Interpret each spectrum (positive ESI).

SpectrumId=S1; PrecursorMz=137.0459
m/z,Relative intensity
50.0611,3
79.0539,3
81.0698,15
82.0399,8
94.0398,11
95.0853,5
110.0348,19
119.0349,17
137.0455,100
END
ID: [M+H]+ of C5H4N4O; best candidate, uncertain: Hypoxanthine, Oc1ncnc2nc[nH]c12. Class: Imidazopyrimidines. Retention 3.2 min.
Candidates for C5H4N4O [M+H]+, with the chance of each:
  Hypoxanthine, Oc1ncnc2nc[nH]c12: 0.67
  Allopurinol, Oc1ncnc2n[nH]cc12: 0.07
  something else: 0.26

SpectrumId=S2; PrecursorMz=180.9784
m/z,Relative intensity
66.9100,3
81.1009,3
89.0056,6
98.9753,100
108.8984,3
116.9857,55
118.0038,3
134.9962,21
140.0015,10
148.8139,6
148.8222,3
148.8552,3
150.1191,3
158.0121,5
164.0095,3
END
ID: Likely inorganic or metal-containing ion. Retention 3.8 min.

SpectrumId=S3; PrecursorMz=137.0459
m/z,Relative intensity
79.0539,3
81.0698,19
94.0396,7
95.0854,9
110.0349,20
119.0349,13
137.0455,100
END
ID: [M+H]+ of C5H4N4O; best candidate, uncertain: Hypoxanthine, Oc1ncnc2nc[nH]c12. Class: Imidazopyrimidines. Retention 3.6 min.
Candidates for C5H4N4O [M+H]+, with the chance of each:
  Hypoxanthine, Oc1ncnc2nc[nH]c12: 0.68
  Allopurinol, Oc1ncnc2n[nH]cc12: 0.07
  something else: 0.25

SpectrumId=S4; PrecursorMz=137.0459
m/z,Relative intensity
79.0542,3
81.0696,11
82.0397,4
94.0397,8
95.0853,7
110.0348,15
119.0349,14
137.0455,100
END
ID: [M+H]+ of C5H4N4O; best candidate, uncertain: Hypoxanthine, Oc1ncnc2nc[nH]c12. Class: Imidazopyrimidines. Retention 3.3 min.
Candidates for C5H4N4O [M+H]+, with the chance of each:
  Hypoxanthine, Oc1ncnc2nc[nH]c12: 0.68
  Allopurinol, Oc1ncnc2n[nH]cc12: 0.07
  something else: 0.25

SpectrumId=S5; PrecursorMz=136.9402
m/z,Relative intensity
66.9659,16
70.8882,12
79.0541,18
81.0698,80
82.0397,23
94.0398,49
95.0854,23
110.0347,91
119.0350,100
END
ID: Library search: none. Formula: undetermined. Retention 3.4 min.

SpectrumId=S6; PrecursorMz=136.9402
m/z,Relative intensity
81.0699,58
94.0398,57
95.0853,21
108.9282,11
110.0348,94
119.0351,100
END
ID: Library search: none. Formula: undetermined. Retention 3.1 min.

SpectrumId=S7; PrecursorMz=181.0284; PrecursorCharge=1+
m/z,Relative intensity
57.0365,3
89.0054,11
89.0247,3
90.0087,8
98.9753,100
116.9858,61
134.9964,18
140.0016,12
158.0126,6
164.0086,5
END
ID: Likely calcium adduct ion: CaC6H9N2O2+. Retention 3.5 min.

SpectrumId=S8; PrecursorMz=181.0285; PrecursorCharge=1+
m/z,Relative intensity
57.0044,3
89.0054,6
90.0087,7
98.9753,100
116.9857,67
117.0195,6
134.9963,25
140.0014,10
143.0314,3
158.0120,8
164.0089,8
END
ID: Likely calcium adduct ion: CaC6H9N2O2+. Retention 3.6 min.

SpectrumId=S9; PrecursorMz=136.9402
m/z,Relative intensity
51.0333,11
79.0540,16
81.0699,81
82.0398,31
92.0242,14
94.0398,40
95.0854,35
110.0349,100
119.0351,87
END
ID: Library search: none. Formula: undetermined. Retention 3.2 min.

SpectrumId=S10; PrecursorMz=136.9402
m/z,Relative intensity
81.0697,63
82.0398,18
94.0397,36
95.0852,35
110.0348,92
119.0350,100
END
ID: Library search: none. Formula: undetermined. Retention 3.6 min.

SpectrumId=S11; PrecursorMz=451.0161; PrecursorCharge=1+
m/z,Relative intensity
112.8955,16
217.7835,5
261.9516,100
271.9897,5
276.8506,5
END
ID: Likely inorganic or metal-containing ion. Retention 3.2 min.

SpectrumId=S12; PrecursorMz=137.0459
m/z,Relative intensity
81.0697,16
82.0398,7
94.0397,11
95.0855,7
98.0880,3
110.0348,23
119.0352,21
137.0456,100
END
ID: [M+H]+ of C5H4N4O; best candidate, uncertain: Hypoxanthine, Oc1ncnc2nc[nH]c12. Class: Imidazopyrimidines. Retention 3.5 min.
Candidates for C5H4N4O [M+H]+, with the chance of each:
  Hypoxanthine, Oc1ncnc2nc[nH]c12: 0.68
  Allopurinol, Oc1ncnc2n[nH]cc12: 0.07
  something else: 0.25

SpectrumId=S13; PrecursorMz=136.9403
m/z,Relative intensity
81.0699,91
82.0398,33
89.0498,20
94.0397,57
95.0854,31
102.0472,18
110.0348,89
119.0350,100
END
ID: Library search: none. Formula: undetermined. Retention 3.5 min.

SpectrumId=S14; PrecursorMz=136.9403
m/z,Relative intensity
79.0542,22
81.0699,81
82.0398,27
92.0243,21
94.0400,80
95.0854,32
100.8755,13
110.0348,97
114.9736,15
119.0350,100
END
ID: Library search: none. Formula: undetermined. Retention 3.2 min.

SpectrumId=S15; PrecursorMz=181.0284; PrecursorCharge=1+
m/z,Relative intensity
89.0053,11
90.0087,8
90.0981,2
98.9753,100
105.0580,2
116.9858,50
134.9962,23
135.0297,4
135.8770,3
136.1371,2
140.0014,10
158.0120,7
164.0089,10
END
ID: Likely calcium adduct ion: CaC6H9N2O2+. Retention 3.4 min.

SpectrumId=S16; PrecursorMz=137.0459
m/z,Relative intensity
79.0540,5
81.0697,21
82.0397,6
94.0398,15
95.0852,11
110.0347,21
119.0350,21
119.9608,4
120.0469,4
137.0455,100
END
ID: [M+H]+ of C5H4N4O; best candidate, uncertain: Hypoxanthine, Oc1ncnc2nc[nH]c12. Class: Imidazopyrimidines. Retention 3.6 min.
Candidates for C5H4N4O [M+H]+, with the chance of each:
  Hypoxanthine, Oc1ncnc2nc[nH]c12: 0.67
  Allopurinol, Oc1ncnc2n[nH]cc12: 0.07
  something else: 0.26

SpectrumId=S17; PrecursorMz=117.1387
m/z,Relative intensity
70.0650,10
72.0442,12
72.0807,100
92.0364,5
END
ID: Likely Tetramethylethylenediamine, CN(C)CCN(C)C (C6H16N2, [M+H]+). Class: Organonitrogen compounds. Retention 3.5 min.
Candidates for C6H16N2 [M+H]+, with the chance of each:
  Tetramethylethylenediamine, CN(C)CCN(C)C: 0.79
  N,N'-Diethylethylenediamine, CCNCCNCC: 0.04
  something else: 0.17

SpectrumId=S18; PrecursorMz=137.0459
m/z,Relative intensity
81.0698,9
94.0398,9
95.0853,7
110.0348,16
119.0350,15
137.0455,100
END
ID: [M+H]+ of C5H4N4O; best candidate, uncertain: Hypoxanthine, Oc1ncnc2nc[nH]c12. Class: Imidazopyrimidines. Retention 3.0 min.
Candidates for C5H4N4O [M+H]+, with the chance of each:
  Hypoxanthine, Oc1ncnc2nc[nH]c12: 0.68
  Allopurinol, Oc1ncnc2n[nH]cc12: 0.07
  something else: 0.25

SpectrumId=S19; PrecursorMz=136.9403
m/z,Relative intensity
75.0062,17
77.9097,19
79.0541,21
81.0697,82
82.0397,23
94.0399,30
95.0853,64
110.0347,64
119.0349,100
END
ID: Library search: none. Formula: undetermined. Retention 3.8 min.

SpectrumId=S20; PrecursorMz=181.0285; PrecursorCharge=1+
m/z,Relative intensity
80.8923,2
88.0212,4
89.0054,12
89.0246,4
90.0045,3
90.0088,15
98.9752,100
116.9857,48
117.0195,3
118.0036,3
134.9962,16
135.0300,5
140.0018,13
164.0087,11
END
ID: Likely calcium adduct ion: CaC6H9N2O2+. Retention 3.3 min.

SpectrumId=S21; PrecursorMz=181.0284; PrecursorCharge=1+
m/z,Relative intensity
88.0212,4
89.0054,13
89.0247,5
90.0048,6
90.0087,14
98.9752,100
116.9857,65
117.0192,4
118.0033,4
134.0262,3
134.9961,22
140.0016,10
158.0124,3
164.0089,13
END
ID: Likely calcium adduct ion: CaC6H9N2O2+. Retention 3.2 min.

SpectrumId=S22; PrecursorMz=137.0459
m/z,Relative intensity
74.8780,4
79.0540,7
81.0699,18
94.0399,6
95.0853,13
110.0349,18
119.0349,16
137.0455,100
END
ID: [M+H]+ of C5H4N4O; best candidate, uncertain: Hypoxanthine, Oc1ncnc2nc[nH]c12. Retention 3.7 min.

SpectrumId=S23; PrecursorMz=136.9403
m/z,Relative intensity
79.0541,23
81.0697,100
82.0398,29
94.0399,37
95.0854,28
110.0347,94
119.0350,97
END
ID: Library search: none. Formula: undetermined. Retention 3.7 min.

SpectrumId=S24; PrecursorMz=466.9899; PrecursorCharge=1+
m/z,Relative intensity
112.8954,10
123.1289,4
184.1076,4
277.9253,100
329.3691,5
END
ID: Likely inorganic or metal-containing ion. Retention 3.1 min.

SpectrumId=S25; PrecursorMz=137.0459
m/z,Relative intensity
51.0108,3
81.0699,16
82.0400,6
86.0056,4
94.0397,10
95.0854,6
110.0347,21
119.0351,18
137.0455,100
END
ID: [M+H]+ of C5H4N4O; best candidate, uncertain: Hypoxanthine, Oc1ncnc2nc[nH]c12. Class: Imidazopyrimidines. Retention 3.4 min.
Candidates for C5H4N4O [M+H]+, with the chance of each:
  Hypoxanthine, Oc1ncnc2nc[nH]c12: 0.67
  Allopurinol, Oc1ncnc2n[nH]cc12: 0.07
  something else: 0.26

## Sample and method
Mass spectrometer: Thermo Fusion
Sample metadata: method: positive ion mode; material: metabolite standards; run type: standard
Project: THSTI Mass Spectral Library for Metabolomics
Keywords: metabolomics, standards
